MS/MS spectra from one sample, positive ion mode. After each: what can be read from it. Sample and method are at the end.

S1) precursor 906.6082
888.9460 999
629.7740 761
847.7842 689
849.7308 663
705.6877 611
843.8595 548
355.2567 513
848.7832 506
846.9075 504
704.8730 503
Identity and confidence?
Ion formula probably C47H89NO13P+. Much of the strong signal is not assigned to this ion. RT = 50.6 min

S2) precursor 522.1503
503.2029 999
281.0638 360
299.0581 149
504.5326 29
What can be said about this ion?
Reads as siloxane background ion. A better scan would help confirm this. Confidence 0.93. RT = 53.8 min

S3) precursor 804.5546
184.0128 999
744.5527 280
745.6530 218
620.6161 56 = C44H78N+ (C2HO8P lost)
621.5927 52
743.6726 40
619.6921 29
Annotation?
Ion formula probably C46H79NO8P+. A better scan would help confirm this. Confidence 0.75. RT = 50.3 min

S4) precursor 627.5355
341.3056 999 = C21H41O3+
627.5353 602 = precursor
95.0854 340 = C7H11+
119.0857 240 = C9H11+
109.1013 208 = C8H13+
203.1798 201 = C15H23+
133.1014 193 = C10H13+
314.3423 187
91.0542 178 = C7H7+
105.0699 176 = C8H9+
Best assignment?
Ion formula probably C41H71O4+. RT = 49.8 min

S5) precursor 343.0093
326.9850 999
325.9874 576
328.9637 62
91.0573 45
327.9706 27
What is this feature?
Reads as inorganic or metal-containing ion. Confidence 0.80. RT = 50.1 min

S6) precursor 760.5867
184.0244 999 = C7H6NO5+
575.6732 227
619.5729 119
717.6917 65
185.0554 28
743.6498 24
718.6606 22
701.6901 22
Annotation?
Likely the lipid PE 37:1 (C42H82NO8P, [M+H]+). Confidence 0.81. RT = 51.3 min

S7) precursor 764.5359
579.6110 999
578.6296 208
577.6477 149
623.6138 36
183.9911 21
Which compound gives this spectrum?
Ion formula probably C40H77NO10P+. The selected precursor is its M+2 isotope peak. RT = 49.6 min

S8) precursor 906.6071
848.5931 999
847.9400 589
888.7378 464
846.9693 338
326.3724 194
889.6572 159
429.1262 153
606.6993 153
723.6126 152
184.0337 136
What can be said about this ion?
Ion formula probably C47H89NO13P+. RT = 51.8 min

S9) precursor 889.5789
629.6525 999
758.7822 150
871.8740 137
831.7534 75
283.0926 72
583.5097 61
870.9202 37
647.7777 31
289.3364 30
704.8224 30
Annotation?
Ion formula probably C47H86O13P+. Another ion of the same compound would help confirm this. Much of the strong signal is not assigned to this ion. RT = 51.9 min

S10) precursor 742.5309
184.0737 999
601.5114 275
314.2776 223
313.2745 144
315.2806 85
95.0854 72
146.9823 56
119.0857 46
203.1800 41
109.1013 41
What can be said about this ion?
Mass differences fit C2H8NO4P to 601.5114. Low-mass fragments fit 95.0854 C7H11+. RT = 54.0 min

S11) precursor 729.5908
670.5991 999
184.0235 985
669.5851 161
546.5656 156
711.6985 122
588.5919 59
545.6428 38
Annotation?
Ion formula probably C41H82N2O6P+. A better scan would help confirm this. RT = 52.8 min

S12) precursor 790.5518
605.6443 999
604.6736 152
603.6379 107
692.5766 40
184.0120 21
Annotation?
Ion formula probably C42H79NO10P+. The selected precursor is its M+2 isotope peak. RT = 50.4 min

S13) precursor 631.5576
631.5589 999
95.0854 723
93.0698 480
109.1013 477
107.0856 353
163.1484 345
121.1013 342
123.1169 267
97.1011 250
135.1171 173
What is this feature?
Low-mass fragments fit 163.1484 C12H19+, 135.1171 C10H15+, 123.1169 C9H15+, 121.1013 C9H13+, 109.1013 C8H13+, 107.0856 C8H11+, 97.1011 C7H13+, 95.0854 C7H11+, 93.0698 C7H9+. RT = 50.7 min

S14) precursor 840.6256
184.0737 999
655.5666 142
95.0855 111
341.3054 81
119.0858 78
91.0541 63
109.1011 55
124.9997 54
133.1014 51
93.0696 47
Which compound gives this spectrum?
Low-mass fragments fit 133.1014 C10H13+, 119.0858 C9H11+, 109.1011 C8H13+, 95.0855 C7H11+, 91.0541 C7H7+. RT = 54.2 min

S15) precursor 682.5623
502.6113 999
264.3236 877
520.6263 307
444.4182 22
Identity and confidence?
Ion formula probably C40H76NO7+. A better scan would help confirm this. Much of the strong signal is not assigned to this ion. RT = 52.2 min

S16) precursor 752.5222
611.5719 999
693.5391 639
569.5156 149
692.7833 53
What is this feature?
Ion formula probably C42H75NO8P+. A better scan would help confirm this. Much of the strong signal is not assigned to this ion. RT = 52.5 min

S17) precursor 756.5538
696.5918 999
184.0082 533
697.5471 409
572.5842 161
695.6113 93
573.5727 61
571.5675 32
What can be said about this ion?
Ion formula probably C42H79NO8P+. A better scan would help confirm this. RT = 53.8 min

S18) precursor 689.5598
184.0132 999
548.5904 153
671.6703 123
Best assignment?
Ion formula probably C38H78N2O6P+. Confidence 0.82. RT = 49.8 min

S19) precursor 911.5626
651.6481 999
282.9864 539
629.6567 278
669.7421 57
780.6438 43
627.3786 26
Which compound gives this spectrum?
Ion formula probably C47H85NaO13P+. A better scan would help confirm this. RT = 50.8 min

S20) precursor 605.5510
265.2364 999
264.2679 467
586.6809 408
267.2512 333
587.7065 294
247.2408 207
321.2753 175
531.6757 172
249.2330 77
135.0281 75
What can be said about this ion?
Ion formula probably C39H73O4+. Much of the strong signal is not assigned to this ion. RT = 54.1 min

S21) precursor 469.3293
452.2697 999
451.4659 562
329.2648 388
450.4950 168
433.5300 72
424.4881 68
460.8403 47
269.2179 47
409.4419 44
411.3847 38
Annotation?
Ion formula probably C28H46NaO4+. A better scan would help confirm this. RT = 50.1 min

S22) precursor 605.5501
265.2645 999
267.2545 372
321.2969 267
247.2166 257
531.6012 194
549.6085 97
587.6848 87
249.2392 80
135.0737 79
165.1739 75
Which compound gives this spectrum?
The ion is C39H73O4+. A better scan would help confirm this. Much of the strong signal is not assigned to this ion. RT = 52.0 min

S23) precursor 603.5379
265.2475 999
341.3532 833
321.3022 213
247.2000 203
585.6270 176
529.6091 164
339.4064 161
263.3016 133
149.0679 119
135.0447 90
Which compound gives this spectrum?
The ion is C39H71O4+. A better scan would help confirm this. Much of the strong signal is not assigned to this ion. RT = 50.5 min

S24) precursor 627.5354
341.3057 999 = C21H41O3+
627.5350 814 = precursor
95.0855 185 = C7H11+
203.1800 182 = C15H23+
119.0858 121 = C9H11+
109.1013 113 = C8H13+
105.0698 105 = C8H9+
314.3429 98
133.1013 96 = C10H13+
395.3157 92 = C24H43O4+
Best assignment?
Ion formula probably C41H71O4+. RT = 51.2 min

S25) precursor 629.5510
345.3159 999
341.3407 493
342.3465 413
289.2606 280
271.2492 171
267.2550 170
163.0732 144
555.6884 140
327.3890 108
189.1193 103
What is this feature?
Ion formula probably C41H73O4+. RT = 50.5 min

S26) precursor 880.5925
793.5994 999 = C43H86O10P+ (C2HNO3 lost)
822.5491 226 = C42H81NO12P+ (C3H6O lost)
794.7053 105
183.9798 86
820.6105 82
862.7139 54
627.6801 40
703.8091 38
695.8417 30
804.6072 26
Which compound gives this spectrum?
Ion formula probably C45H87NO13P+. Confidence 0.61. RT = 49.6 min

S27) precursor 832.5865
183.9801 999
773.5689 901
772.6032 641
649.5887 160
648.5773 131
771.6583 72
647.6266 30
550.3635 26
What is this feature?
Tentatively the lipid PC 40:7 (C48H82NO8P, [M+H]+). A better scan would help confirm this. Confidence 0.69. RT = 54.5 min

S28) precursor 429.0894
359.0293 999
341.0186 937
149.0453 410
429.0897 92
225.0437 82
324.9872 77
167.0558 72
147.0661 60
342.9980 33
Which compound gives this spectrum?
Reads as siloxane background ion. Confidence 0.95. RT = 49.9 min

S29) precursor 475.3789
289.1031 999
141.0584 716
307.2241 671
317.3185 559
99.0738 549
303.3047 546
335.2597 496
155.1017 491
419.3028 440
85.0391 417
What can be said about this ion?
Ion formula probably C30H51O4+. Much of the strong signal is not assigned to this ion. RT = 50.3 min

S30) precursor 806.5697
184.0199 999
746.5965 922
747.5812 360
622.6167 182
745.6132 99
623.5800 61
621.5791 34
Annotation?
Ion formula probably C46H81NO8P+. A better scan would help confirm this. RT = 54.2 min

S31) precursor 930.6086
286.9796 999 = C6H8O11P+
484.4734 247 = C30H62NO3+
483.5304 235
469.4857 210
470.3821 163
647.5439 102 = C37H75O8+
912.8871 92
653.7177 77
913.8016 67
593.4691 63 = C36H66O4P+
What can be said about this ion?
Ion formula probably C49H89NO13P+. Confidence 0.58. RT = 49.6 min

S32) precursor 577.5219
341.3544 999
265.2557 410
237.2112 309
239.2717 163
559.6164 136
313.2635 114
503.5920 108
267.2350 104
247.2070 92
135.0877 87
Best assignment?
The ion is C37H69O4+. A better scan would help confirm this. Much of the strong signal is not assigned to this ion. RT = 50.4 min

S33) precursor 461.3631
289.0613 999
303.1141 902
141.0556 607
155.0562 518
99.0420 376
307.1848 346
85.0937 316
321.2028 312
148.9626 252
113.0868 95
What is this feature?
Ion formula probably C29H49O4+. A better scan would help confirm this. Much of the strong signal is not assigned to this ion. RT = 51.2 min

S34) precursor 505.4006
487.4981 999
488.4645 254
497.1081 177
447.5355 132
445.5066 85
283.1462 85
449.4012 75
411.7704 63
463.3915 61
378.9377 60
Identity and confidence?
Ion formula probably C30H53N2O4+. A better scan would help confirm this. Much of the strong signal is not assigned to this ion. RT = 50.5 min

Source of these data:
Species: Homo sapiens
Mass spectrometer: LTQ Orbitrap Velos
Material: primary lung fibroblasts
Time: 24 h
Treatment: mock infection (no virus)
Method: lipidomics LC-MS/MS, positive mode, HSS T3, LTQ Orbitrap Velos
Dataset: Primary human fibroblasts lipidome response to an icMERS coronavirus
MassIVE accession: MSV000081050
